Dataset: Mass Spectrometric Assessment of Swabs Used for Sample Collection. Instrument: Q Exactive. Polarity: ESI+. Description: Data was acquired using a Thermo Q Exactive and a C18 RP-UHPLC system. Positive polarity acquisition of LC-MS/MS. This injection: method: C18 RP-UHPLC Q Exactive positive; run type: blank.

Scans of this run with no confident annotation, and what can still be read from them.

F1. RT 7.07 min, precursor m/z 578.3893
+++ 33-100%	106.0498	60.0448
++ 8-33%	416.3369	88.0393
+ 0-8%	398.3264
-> Neutral losses: C6H10O5 to 416.3369. Formula candidates: C29H56NO10+ (92% of fragment height). Assuming C29H56NO10+: peaks explained: 416.3369 C23H46NO5+, 398.3264 C23H44NO4+. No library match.

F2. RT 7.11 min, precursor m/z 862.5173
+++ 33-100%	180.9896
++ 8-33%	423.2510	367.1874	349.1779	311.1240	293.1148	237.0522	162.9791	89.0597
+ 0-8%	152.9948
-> Best ion formula, uncertain: C40H82NO14P2+. Another ion of the same compound would help confirm this.
Fragment ions: 367.1874 C16H32O7P+; 311.1240 C12H24O7P+; 293.1148 C12H22O6P+; 237.0522 C8H14O6P+; 180.9896 C4H6O6P+; 162.9791 C4H4O5P+; 152.9948 C3H6O5P+; 89.0597 C4H9O2+

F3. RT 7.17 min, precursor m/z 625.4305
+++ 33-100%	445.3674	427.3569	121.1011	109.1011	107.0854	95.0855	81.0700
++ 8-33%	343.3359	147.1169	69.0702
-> C35H61O9+; most likely C35H60O9 as [M+H]+. No structure assigned.
Fragment ions: 445.3674 C29H49O3+; 427.3569 C29H47O2+; 343.3359 C25H43+; 147.1169 C11H15+; 121.1011 C9H13+; 109.1011 C8H13+; 107.0854 C8H11+; 95.0855 C7H11+; 81.0700 C6H9+; 69.0702 C5H9+

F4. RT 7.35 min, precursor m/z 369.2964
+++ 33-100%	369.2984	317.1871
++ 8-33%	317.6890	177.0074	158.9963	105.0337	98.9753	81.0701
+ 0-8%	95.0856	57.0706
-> Small ions: 95.0856 C7H11+, 81.0701 C6H9+, 57.0706 C4H9+. Formula: undetermined. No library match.

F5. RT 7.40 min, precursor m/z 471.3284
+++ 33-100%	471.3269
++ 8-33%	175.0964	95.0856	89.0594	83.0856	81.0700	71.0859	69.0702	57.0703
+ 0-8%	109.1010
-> Best ion formula, uncertain: C30H45O4+. The selected precursor is its M+2 isotope peak.

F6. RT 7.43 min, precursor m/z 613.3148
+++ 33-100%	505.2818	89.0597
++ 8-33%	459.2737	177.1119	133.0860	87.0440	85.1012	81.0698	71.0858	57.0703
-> Small ions: 133.0860 C6H13O3+, 89.0597 C4H9O2+, 87.0440 C4H7O2+, 85.1012 C6H13+, 81.0698 C6H9+, 71.0858 C5H11+, 57.0703 C4H9+. Possible markers: 133.0860 (polyethylene glycol unit), 89.0597 (polyethylene glycol unit). Formula: undetermined. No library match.

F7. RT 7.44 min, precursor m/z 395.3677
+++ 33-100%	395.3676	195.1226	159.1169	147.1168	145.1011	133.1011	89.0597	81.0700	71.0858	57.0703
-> Best ion formula, uncertain: C29H47+.
Fragment ions: 395.3676 C29H47+ (precursor); 159.1169 C12H15+; 147.1168 C11H15+; 145.1011 C11H13+; 133.1011 C10H13+; 81.0700 C6H9+; 71.0858 C5H11+; 57.0703 C4H9+

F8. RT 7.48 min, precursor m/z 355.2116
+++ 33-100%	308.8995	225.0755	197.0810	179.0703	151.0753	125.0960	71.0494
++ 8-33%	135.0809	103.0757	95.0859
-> C19H31O6+; most likely C19H30O6 as [M+H]+. No structure assigned.
Fragment ions: 225.0755 C11H13O5+; 197.0810 C10H13O4+; 179.0703 C10H11O3+; 151.0753 C9H11O2+; 135.0809 C9H11O+; 125.0960 C8H13O+; 103.0757 C5H11O2+; 95.0859 C7H11+; 71.0494 C4H7O+
